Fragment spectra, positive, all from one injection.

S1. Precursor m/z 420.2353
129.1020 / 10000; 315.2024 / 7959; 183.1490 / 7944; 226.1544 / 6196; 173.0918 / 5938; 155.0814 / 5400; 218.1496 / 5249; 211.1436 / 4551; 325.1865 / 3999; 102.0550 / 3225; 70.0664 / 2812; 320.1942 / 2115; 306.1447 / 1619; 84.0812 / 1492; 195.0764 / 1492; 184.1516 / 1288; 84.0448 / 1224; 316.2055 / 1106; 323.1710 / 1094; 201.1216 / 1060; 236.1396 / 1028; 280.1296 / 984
Low-mass fragments fit 102.0550 C4H8NO2+, 84.0812 C5H10N+, 84.0448 C4H6NO+, 70.0664 C4H8N+. Commonly read as 70.0664 (proline immonium), though other structures fit. Observed at 2.8 min.

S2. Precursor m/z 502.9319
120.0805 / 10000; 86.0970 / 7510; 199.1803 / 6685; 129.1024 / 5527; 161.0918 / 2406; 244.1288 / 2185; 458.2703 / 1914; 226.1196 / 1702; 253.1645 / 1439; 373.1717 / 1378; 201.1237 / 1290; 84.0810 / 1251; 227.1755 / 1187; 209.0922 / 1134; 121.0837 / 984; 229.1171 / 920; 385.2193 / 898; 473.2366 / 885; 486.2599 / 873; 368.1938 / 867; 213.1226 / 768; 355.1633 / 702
Low-mass fragments fit 86.0970 C5H12N+, 84.0810 C5H10N+. Commonly read as 86.0970 (leucine or isoleucine immonium), though other structures fit. Observed at 3.7 min.

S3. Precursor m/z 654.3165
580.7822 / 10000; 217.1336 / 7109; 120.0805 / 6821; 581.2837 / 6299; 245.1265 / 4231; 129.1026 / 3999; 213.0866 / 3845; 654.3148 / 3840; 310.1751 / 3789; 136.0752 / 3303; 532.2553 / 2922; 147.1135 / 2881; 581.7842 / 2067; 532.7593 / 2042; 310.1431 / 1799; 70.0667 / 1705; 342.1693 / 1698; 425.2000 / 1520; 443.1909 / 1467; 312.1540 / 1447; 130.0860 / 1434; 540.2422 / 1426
Low-mass fragments fit 70.0667 C4H8N+. Commonly read as 70.0667 (proline immonium), though other structures fit. Observed at 3.8 min.

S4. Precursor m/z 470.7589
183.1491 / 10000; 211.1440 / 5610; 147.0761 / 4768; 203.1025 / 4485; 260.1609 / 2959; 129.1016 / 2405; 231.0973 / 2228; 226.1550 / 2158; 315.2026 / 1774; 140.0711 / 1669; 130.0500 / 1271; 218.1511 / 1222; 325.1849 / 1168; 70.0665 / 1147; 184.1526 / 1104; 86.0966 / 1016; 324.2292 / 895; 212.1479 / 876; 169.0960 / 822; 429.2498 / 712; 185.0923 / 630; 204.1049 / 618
Low-mass fragments fit 130.0500 C5H8NO3+, 86.0966 C5H12N+, 70.0665 C4H8N+. Observed at 3.0 min.

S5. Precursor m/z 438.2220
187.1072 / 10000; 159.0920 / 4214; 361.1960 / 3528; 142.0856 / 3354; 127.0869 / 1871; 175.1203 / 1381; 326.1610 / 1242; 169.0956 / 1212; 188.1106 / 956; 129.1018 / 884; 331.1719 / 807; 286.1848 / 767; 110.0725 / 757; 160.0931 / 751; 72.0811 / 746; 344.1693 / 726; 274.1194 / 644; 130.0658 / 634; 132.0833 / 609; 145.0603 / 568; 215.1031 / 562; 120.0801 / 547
Low-mass fragments fit 130.0658 C9H8N+, 72.0811 C4H10N+. Observed at 2.7 min.

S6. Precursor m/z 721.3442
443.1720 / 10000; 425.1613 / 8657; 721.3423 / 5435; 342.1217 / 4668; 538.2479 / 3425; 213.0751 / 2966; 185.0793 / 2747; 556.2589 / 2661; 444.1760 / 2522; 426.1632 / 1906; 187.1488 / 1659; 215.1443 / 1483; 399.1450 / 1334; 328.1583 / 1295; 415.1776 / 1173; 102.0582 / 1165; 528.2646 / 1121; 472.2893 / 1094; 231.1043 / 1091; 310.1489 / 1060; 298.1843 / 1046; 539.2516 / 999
Candidate ion formulas, none certain: C38H49N4O10+, score 0.12. Observed at 4.2 min.

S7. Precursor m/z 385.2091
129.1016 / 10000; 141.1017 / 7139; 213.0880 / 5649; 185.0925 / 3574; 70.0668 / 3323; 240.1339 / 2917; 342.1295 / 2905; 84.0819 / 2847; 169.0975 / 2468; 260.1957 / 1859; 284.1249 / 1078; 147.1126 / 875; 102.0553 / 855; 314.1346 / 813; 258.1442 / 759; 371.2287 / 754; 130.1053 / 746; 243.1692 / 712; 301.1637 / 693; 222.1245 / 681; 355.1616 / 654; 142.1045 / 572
Low-mass fragments fit 102.0553 C4H8NO2+, 84.0819 C5H10N+. Commonly read as 84.0819 (lysine or pipecolate immonium), though other structures fit. Observed at 2.7 min.

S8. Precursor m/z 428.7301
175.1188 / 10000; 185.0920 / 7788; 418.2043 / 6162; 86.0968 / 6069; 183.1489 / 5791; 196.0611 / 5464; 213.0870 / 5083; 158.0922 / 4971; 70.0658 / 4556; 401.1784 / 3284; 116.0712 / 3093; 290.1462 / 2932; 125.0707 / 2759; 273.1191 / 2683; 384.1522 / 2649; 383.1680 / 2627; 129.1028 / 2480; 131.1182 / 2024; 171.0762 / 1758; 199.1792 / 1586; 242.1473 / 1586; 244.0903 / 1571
Low-mass fragments fit 116.0712 C5H10NO2+, 86.0968 C5H12N+, 70.0658 C4H8N+. Commonly read as 86.0968 (leucine or isoleucine immonium), 70.0658 (proline immonium), though other structures fit. Observed at 3.0 min.

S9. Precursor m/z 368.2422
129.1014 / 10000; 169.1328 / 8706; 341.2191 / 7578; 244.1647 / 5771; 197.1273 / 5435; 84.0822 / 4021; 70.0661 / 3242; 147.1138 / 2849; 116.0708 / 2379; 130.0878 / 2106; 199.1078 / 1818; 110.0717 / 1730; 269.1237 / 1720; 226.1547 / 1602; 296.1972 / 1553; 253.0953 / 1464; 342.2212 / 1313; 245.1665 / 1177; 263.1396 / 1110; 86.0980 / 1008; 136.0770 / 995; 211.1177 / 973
Low-mass fragments fit 130.0878 C6H12NO2+, 116.0708 C5H10NO2+, 86.0980 C5H12N+, 84.0822 C5H10N+, 70.0661 C4H8N+. Commonly read as 84.0822 (lysine or pipecolate immonium), 70.0661 (proline immonium), though other structures fit. Observed at 3.1 min.

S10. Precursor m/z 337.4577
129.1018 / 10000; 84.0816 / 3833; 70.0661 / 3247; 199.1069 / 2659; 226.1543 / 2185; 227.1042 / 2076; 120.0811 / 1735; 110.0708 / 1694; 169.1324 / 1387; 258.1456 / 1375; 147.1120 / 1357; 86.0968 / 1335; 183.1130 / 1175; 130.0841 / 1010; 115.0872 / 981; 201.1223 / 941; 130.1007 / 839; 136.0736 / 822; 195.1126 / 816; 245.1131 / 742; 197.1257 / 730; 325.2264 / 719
Low-mass fragments fit 115.0872 C5H11N2O+, 86.0968 C5H12N+, 84.0816 C5H10N+, 70.0661 C4H8N+. Commonly read as 84.0816 (lysine or pipecolate immonium), 70.0661 (proline immonium), though other structures fit. Observed at 3.1 min.

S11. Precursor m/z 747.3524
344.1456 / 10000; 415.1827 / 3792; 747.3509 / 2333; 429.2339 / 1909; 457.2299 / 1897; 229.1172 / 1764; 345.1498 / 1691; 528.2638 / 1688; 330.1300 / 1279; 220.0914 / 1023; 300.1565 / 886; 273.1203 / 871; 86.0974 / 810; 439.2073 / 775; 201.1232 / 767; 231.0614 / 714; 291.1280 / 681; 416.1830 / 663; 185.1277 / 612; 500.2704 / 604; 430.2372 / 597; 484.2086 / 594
Tentative composition C30H51N8O14+. (p = 0.69). Observed at 2.8 min.
Fragment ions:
  86.0974 = C5H12N+
  185.1277 = C9H17N2O2+
  201.1232 = C9H17N2O3+
  416.1830 = C21H26N3O6+
  747.3509 = C30H51N8O14+ precursor

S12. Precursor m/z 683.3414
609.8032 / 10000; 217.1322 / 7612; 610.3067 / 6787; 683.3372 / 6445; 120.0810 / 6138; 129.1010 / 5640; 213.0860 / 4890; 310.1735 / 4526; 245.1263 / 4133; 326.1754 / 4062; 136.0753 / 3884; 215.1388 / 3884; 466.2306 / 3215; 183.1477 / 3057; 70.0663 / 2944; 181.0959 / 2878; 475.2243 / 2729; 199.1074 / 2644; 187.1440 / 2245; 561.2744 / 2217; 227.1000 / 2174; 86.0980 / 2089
Low-mass fragments fit 70.0663 C4H8N+. Commonly read as 70.0663 (proline immonium), though other structures fit. Observed at 4.0 min.

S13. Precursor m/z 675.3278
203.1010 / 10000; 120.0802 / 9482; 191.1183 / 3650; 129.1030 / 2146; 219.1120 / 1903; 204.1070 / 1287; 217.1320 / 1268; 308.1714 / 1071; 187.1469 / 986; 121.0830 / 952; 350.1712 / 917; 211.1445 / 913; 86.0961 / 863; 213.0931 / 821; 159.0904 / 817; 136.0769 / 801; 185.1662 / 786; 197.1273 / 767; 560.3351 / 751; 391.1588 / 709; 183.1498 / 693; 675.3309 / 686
Low-mass fragments fit 86.0961 C5H12N+. Observed at 3.8 min.

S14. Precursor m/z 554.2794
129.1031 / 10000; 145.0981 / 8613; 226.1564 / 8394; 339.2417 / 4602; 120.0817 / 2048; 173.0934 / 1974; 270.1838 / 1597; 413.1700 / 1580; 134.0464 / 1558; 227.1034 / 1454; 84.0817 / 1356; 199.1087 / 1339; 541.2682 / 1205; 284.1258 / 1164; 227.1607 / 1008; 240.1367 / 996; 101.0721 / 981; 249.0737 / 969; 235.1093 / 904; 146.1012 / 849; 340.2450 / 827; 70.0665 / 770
Low-mass fragments fit 101.0721 C4H9N2O+, 84.0817 C5H10N+, 70.0665 C4H8N+. Observed at 3.5 min.

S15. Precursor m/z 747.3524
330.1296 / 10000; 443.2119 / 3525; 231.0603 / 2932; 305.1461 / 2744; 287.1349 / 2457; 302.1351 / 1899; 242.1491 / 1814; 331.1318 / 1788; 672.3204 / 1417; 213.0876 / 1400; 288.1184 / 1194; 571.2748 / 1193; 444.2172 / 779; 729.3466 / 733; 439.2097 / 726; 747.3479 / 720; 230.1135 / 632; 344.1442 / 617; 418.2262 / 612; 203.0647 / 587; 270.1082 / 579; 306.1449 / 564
C30H51N8O14+; most likely C30H50N8O14 as [M+H]+. No structure assigned. (p = 0.87). Observed at 2.8 min.
Fragment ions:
  242.1491 = C11H20N3O3+
  672.3204 = C28H46N7O12+ (C2H5NO2 lost)
  729.3466 = C30H49N8O13+ (H2O lost)
  747.3479 = C30H51N8O14+ precursor

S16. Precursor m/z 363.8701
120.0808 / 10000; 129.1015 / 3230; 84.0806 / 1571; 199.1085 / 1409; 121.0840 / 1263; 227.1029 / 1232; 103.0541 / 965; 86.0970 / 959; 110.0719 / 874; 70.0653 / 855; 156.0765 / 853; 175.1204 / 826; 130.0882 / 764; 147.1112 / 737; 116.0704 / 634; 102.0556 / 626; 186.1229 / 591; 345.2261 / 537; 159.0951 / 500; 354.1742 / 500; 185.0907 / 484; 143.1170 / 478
Low-mass fragments fit 116.0704 C5H10NO2+, 102.0556 C4H8NO2+, 86.0970 C5H12N+, 84.0806 C5H10N+, 70.0653 C4H8N+. Commonly read as 84.0806 (lysine or pipecolate immonium), though other structures fit. Observed at 3.3 min.

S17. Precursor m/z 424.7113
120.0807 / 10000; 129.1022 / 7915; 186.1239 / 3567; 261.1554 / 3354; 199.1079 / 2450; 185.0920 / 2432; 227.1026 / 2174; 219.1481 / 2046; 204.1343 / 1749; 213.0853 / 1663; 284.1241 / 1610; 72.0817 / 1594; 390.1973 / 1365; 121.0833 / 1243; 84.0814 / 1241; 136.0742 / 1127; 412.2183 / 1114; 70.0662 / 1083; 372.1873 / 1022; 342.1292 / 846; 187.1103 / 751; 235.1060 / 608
Low-mass fragments fit 84.0814 C5H10N+, 72.0817 C4H10N+, 70.0662 C4H8N+. Observed at 2.9 min.

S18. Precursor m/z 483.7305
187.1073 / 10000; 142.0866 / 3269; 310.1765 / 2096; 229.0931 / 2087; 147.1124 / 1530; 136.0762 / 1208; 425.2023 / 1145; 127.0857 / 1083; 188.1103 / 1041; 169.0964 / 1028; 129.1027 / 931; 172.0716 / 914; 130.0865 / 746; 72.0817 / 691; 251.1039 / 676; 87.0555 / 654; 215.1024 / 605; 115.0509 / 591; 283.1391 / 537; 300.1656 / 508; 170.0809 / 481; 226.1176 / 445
Low-mass fragments fit 87.0555 C3H7N2O+, 72.0817 C4H10N+. Observed at 2.7 min.

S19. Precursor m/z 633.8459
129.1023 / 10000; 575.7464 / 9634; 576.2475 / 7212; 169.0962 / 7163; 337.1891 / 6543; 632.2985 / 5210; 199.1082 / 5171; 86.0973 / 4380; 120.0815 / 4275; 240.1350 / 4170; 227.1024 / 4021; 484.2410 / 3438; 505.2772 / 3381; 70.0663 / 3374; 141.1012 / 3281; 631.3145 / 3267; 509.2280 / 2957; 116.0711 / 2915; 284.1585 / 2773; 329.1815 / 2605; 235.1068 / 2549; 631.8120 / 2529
Low-mass fragments fit 116.0711 C5H10NO2+, 86.0973 C5H12N+, 70.0663 C4H8N+. Commonly read as 86.0973 (leucine or isoleucine immonium), 70.0663 (proline immonium), though other structures fit. Observed at 3.5 min.

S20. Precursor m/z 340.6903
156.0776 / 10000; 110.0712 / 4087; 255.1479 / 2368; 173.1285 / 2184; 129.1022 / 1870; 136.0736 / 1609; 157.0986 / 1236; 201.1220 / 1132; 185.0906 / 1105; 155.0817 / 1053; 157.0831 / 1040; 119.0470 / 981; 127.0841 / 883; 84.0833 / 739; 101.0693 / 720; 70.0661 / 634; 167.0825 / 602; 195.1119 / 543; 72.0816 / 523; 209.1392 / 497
Low-mass fragments fit 72.0816 C4H10N+, 70.0661 C4H8N+. Observed at 2.6 min.

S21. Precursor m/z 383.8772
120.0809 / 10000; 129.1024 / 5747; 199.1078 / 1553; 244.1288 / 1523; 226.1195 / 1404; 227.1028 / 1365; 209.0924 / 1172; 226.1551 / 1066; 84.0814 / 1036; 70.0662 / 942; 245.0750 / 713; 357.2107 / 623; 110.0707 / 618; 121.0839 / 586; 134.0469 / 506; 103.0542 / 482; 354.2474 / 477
Low-mass fragments fit 84.0814 C5H10N+, 70.0662 C4H8N+. Observed at 2.9 min.

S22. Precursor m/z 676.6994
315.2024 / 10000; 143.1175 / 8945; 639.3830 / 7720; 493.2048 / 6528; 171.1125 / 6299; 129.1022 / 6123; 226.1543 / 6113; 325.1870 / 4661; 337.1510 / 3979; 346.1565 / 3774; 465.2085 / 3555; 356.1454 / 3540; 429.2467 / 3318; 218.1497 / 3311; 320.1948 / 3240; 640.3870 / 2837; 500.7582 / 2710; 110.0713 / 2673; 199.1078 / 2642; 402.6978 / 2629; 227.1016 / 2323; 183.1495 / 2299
Not annotated. Observed at 3.9 min.

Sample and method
Source given for the study: food metagenome
Instrument: maXis
Method: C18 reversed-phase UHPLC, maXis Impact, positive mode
Extract: ethanol
Material: beef
Study: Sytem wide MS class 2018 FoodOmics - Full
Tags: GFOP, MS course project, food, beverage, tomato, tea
